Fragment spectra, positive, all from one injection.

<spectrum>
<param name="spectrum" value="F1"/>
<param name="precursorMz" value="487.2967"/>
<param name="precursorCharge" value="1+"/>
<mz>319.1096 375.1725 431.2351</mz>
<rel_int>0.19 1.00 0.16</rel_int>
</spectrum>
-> [M+H]+ of C29H43O4P; best candidate, uncertain: CC(C)(C)c1cc2c(c(C(C)(C)C)c1)OP(=O)(O)Oc1c(cc(C(C)(C)C)cc1C(C)(C)C)C2. Likely class: Organic phosphoric acids and derivatives. (p = 0.54). Observed at 356 s.
Structure candidates for C29H43O4P [M+H]+, most likely first: CC(C)(C)c1cc2c(c(C(C)(C)C)c1)OP(=O)(O)Oc1c(cc(C(C)(C)C)cc1C(C)(C)C)C2 54%; CC(C)(C)c1ccc2c(C(C)(C)C)c1Cc1c(C(C)(C)C)ccc(c1C(C)(C)C)OP(=O)(O)O2 4%; COP1(=O)Oc2c(cc(C(C)(C)C)cc2C(C)(C)C)-c2cc(C(C)(C)C)cc(C(C)(C)C)c2O1 4%; CC(C)(C)c1cc2c(c(C(C)(C)C)c1)Cc1c(cc(C(C)(C)C)cc1C(C)(C)C)OP(=O)(O)O2 4%; none of these 34%
Peaks: 431.2351 C25H36O4P+; 375.1725 C21H28O4P+; 319.1096 C17H20O4P+

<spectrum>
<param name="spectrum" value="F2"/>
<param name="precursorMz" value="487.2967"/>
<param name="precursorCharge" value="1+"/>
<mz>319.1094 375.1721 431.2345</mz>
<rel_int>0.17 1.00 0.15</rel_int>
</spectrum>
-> [M+H]+ of C29H43O4P; best candidate, uncertain: CC(C)(C)c1cc2c(c(C(C)(C)C)c1)OP(=O)(O)Oc1c(cc(C(C)(C)C)cc1C(C)(C)C)C2. Likely class: Organic phosphoric acids and derivatives. (p = 0.52). Observed at 334 s.
Structure candidates for C29H43O4P [M+H]+, most likely first: CC(C)(C)c1cc2c(c(C(C)(C)C)c1)OP(=O)(O)Oc1c(cc(C(C)(C)C)cc1C(C)(C)C)C2 52%; CC(C)(C)c1ccc2c(C(C)(C)C)c1Cc1c(C(C)(C)C)ccc(c1C(C)(C)C)OP(=O)(O)O2 4%; COP1(=O)Oc2c(cc(C(C)(C)C)cc2C(C)(C)C)-c2cc(C(C)(C)C)cc(C(C)(C)C)c2O1 4%; CC(C)(C)c1cc2c(c(C(C)(C)C)c1)Cc1c(cc(C(C)(C)C)cc1C(C)(C)C)OP(=O)(O)O2 4%; none of these 36%
Peaks: 431.2345 C25H36O4P+; 375.1721 C21H28O4P+; 319.1094 C17H20O4P+

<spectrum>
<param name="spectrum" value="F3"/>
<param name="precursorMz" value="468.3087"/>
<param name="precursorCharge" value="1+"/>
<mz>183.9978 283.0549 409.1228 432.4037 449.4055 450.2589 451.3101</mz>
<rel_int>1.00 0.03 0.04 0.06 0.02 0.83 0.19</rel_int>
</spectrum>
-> Composition C22H47NO7P+; not identified further. A better scan would help confirm this. Some main peaks are unassigned, so the spectrum may be mixed. Observed at 367 s.

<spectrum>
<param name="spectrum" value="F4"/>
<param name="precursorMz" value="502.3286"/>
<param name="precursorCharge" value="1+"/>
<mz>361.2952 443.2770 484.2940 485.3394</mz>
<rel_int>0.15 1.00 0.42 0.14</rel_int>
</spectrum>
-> Tentative composition C26H49NO6P+. A better scan would help confirm this. Observed at 413 s.

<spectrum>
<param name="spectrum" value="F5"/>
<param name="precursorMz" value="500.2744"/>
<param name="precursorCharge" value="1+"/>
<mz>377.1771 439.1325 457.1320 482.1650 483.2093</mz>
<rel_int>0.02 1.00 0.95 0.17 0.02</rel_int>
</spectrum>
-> Composition C23H44NNaO7P+; not identified further. A better scan would help confirm this. Some main peaks are unassigned, so the spectrum may be mixed. Observed at 424 s.

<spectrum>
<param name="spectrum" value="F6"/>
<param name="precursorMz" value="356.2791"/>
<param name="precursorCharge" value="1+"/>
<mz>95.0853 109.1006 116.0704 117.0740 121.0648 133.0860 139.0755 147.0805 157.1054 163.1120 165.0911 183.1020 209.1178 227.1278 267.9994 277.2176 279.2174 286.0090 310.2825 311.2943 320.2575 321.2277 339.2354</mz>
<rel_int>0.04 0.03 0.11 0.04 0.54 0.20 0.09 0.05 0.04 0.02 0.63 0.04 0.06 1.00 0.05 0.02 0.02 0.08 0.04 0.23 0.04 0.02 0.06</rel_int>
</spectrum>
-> [M+NH4]+ of C20H34O4; best candidate, uncertain: CC(C)(C)CC(C)(C)c1ccc(OCCOCCOCCO)cc1. (p = 0.62). Observed at 386 s.
Structure candidates for C20H34O4 [M+NH4]+, most likely first: CC(C)(C)CC(C)(C)c1ccc(OCCOCCOCCO)cc1 62%; CCCCCC(C)(C)c1ccc(OCCOCCOCCO)cc1 6%; none of these 32%
Peaks: 320.2575 C20H34NO2+; 227.1278 C12H19O4+; 183.1020 C10H15O3+; 165.0911 C10H13O2+; 147.0805 C10H11O+; 139.0755 C8H11O2+; 121.0648 C8H9O+; 95.0853 C7H11+

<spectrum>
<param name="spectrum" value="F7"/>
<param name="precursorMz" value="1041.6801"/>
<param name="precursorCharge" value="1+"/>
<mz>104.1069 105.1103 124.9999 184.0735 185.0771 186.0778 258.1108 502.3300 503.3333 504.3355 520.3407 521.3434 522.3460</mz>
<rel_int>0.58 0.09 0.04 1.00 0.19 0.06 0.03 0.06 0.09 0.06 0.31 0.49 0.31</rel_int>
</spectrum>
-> Tentative composition C52H101N2O14P2+. The selected precursor is its M+2 isotope peak. (p = 0.72). Observed at 413 s.

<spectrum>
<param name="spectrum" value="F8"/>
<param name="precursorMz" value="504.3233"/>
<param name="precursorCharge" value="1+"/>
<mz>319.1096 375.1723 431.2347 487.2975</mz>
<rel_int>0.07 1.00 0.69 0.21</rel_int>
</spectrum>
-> Tentative composition C29H47NO4P+. (p = 0.59). Observed at 356 s.
Structure candidates for C29H43O4P [M+NH4]+, most likely first: CC(C)(C)c1cc2c(c(C(C)(C)C)c1)OP(=O)(O)Oc1c(cc(C(C)(C)C)cc1C(C)(C)C)C2 47%; none of these 53%
Peaks: 487.2975 C29H44O4P+; 431.2347 C25H36O4P+; 375.1723 C21H28O4P+; 319.1096 C17H20O4P+

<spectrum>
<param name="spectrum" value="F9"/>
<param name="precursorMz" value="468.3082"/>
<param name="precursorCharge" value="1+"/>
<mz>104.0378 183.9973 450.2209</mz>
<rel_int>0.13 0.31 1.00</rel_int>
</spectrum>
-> Composition C22H47NO7P+; not identified further. A better scan would help confirm this. Some main peaks are unassigned, so the spectrum may be mixed. Observed at 377 s.

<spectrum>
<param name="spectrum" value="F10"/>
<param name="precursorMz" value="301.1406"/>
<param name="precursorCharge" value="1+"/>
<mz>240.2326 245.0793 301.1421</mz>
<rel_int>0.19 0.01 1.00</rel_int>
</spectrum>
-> Composition C16H22NaO4+; not identified further. This ion alone may not settle the call. Observed at 381 s.

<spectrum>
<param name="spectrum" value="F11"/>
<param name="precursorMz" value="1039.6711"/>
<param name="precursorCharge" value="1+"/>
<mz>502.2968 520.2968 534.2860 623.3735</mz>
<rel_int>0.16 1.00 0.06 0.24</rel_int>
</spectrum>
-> Tentative composition C52H101N2O14P2+. A better scan would help confirm this. Some main peaks are unassigned, so the spectrum may be mixed. Observed at 413 s.

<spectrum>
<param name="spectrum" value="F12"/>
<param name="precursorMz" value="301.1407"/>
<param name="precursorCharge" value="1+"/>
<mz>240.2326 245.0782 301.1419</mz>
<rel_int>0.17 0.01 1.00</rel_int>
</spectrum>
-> Composition C16H22NaO4+; not identified further. This ion alone may not settle the call. Observed at 397 s.

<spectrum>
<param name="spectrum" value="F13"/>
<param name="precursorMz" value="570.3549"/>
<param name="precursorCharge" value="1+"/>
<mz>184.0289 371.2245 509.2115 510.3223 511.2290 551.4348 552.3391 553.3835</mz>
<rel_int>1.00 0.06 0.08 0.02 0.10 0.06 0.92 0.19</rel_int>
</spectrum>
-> Tentative composition C30H53NO7P+. A better scan would help confirm this. Observed at 407 s.

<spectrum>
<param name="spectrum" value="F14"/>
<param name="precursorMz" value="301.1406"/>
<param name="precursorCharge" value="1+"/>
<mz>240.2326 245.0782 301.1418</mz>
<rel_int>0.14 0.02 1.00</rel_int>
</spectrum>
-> Composition C16H22NaO4+; not identified further. This ion alone may not settle the call. Observed at 421 s.

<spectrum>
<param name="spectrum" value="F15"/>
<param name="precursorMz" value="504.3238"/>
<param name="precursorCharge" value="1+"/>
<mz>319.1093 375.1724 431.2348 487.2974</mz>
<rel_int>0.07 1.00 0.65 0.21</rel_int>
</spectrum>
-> Tentative composition C29H47NO4P+. (p = 0.59). Observed at 345 s.
Structure candidates for C29H43O4P [M+NH4]+, most likely first: CC(C)(C)c1cc2c(c(C(C)(C)C)c1)OP(=O)(O)Oc1c(cc(C(C)(C)C)cc1C(C)(C)C)C2 47%; none of these 53%
Peaks: 487.2974 C29H44O4P+; 431.2348 C25H36O4P+; 375.1724 C21H28O4P+; 319.1093 C17H20O4P+

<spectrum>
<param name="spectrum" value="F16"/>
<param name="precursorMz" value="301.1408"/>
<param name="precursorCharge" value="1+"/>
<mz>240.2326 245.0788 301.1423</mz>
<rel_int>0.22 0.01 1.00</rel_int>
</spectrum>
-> Composition C16H22NaO4+; not identified further. This ion alone may not settle the call. Observed at 347 s.

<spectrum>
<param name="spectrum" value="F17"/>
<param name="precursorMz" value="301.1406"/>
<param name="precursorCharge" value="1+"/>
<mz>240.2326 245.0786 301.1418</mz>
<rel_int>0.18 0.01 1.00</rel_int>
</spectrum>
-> Composition C16H22NaO4+; not identified further. This ion alone may not settle the call. Observed at 409 s.

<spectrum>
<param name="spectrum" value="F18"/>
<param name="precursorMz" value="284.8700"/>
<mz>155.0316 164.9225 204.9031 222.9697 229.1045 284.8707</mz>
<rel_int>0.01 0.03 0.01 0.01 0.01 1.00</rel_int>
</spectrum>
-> Reads as inorganic or metal-containing ion. (p = 0.80). Observed at 341 s.

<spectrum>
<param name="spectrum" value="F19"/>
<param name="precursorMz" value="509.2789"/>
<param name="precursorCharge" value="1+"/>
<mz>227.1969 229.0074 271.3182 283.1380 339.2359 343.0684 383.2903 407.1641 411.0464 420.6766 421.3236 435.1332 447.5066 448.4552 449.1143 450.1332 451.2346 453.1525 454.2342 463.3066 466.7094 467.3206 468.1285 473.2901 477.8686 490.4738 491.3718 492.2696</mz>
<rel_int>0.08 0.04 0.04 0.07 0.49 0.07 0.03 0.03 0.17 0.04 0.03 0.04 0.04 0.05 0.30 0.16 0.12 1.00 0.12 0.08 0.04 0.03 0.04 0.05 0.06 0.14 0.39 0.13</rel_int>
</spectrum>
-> Tentative composition C29H43NaO4P+. This ion alone may not settle the call. Some main peaks are unassigned, so the spectrum may be mixed. Observed at 351 s.

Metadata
Organism or sample type: Homo sapiens
Instrument: LTQ Velos ETD
Preparation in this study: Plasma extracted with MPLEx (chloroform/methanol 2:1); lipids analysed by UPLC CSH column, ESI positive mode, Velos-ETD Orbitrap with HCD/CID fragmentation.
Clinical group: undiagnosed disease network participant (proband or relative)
Material: blood plasma
Method: LC-MS/MS lipidomics, positive mode
Project: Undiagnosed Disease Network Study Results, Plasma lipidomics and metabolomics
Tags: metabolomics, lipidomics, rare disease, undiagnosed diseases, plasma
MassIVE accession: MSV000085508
